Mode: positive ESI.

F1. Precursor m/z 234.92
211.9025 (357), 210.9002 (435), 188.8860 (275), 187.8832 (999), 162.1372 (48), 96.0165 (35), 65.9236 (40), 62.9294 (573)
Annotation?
Reads as inorganic or metal-containing ion. Eluted at 3.3 min.

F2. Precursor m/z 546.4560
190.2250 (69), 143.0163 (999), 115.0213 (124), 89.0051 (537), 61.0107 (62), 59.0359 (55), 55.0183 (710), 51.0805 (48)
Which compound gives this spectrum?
Small ions: 55.0183 C3H3O+. No formula scored well. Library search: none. Eluted at 3.3 min.

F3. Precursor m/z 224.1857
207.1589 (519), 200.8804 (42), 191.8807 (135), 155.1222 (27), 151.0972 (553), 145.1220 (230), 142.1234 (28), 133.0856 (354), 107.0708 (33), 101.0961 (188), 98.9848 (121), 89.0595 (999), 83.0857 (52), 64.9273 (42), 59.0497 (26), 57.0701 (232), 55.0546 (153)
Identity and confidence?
No formula scored well. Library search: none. Eluted at 3.1 min.

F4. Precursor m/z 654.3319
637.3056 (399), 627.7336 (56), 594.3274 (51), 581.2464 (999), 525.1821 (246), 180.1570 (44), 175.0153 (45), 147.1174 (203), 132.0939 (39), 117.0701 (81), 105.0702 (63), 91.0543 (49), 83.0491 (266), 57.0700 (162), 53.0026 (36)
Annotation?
Small ions: 147.1174 C11H15+, 117.0701 C9H9+, 105.0702 C8H9+, 83.0491 C5H7O+, 57.0700 C4H9+. No formula scored well. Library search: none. Eluted at 3.3 min.

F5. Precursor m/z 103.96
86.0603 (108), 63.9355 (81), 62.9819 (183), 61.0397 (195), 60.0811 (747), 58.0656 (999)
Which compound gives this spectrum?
No formula scored well. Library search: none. Eluted at 3.2 min.

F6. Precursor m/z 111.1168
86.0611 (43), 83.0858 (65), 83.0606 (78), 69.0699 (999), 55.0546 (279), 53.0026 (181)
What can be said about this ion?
Small ions: 83.0858 C6H11+, 69.0699 C5H9+, 55.0546 C4H7+. No formula scored well. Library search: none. Eluted at 3.2 min.

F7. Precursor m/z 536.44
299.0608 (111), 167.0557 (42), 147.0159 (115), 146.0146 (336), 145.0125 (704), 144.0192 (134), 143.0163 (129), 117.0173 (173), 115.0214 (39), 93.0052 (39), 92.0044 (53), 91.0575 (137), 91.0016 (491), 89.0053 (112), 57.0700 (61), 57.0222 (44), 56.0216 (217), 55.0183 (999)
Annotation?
Small ions: 57.0700 C4H9+, 55.0183 C3H3O+. No formula scored well. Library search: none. Eluted at 3.3 min.

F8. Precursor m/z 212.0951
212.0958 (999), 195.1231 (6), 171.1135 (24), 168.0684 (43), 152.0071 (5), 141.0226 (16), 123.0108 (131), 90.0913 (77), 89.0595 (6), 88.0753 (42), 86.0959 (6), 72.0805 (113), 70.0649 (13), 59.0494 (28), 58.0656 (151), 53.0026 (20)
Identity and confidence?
Small ions: 90.0913 C4H12NO+, 88.0753 C4H10NO+, 72.0805 C4H10N+, 70.0649 C4H8N+, 59.0494 C3H7O+, 58.0656 C3H8N+. No formula scored well. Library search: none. Eluted at 3.1 min.

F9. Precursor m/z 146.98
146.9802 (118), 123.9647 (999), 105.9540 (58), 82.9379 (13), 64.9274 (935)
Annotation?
Reads as inorganic or metal-containing ion. Eluted at 3.1 min.

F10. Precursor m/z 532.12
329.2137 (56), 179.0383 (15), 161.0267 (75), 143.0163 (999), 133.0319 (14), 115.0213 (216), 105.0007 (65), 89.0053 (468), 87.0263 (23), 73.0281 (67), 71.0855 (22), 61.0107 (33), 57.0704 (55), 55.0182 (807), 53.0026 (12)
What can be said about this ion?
Small ions: 73.0281 C3H5O2+, 57.0704 C4H9+, 55.0182 C3H3O+. No formula scored well. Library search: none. Eluted at 3.3 min.

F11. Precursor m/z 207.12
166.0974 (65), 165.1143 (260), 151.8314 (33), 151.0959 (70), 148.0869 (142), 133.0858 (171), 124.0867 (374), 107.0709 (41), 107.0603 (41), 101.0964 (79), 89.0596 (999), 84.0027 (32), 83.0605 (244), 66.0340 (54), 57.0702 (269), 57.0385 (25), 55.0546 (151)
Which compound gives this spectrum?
Small ions: 133.0858 C6H13O3+, 124.0867 C6H10N3+, 83.0605 C4H7N2+, 66.0340 C4H4N+, 57.0702 C4H9+, 55.0546 C4H7+. Possible markers: 133.0858 (polyethylene glycol unit). No formula scored well. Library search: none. Eluted at 3.3 min.

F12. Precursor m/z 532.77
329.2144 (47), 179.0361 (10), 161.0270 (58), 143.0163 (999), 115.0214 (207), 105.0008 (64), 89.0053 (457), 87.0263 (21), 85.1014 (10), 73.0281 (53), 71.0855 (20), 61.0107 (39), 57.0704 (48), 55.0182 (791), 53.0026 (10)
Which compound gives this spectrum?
Small ions: 73.0281 C3H5O2+, 55.0182 C3H3O+. No formula scored well. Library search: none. Eluted at 3.3 min.

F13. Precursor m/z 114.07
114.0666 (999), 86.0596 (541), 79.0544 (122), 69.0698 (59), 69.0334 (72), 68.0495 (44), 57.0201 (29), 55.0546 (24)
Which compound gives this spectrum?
No formula scored well. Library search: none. Eluted at 3.2 min.

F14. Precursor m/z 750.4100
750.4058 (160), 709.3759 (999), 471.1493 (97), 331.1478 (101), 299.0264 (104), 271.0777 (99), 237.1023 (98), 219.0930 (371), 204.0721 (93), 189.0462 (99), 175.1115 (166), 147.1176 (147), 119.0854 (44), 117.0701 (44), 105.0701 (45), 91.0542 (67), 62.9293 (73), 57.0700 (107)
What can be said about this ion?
Small ions: 91.0542 C7H7+, 57.0700 C4H9+. No formula scored well. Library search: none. Eluted at 3.3 min.

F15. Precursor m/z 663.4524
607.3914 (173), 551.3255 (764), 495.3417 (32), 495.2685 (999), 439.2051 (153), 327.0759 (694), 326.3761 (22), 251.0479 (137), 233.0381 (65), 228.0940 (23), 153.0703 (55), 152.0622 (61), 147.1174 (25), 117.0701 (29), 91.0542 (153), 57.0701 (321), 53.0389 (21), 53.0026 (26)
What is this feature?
Small ions: 153.0703 C12H9+, 91.0542 C7H7+, 57.0701 C4H9+. Possible markers: 91.0542 (benzyl or tropylium). No formula scored well. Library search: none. Eluted at 3.3 min.

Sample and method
Organism: Homo sapiens
Mass spectrometer: Q Exactive
Clinical group: resistant hypertension patients
Material: urine
Extract: chloroform/methanol/water (1:3:1)
Method: pHILIC, Q Exactive, positive mode MS/MS
Smoking: NonSmoker
Title: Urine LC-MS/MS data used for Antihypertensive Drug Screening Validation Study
